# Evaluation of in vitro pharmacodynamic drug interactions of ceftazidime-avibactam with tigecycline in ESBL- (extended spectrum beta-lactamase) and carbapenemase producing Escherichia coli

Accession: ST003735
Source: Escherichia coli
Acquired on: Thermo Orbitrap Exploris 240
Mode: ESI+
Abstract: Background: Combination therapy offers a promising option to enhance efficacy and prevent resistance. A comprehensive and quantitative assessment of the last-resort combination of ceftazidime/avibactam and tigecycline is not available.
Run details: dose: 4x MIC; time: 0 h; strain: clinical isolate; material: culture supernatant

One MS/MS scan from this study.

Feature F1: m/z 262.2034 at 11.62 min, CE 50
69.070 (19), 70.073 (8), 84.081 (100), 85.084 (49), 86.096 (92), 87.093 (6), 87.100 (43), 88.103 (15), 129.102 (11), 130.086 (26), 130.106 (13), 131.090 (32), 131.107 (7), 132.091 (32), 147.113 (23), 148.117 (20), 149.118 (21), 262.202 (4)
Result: Ion formula probably C12H26N3O3+. The selected precursor is its M+2 isotope peak. (p = 0.54)
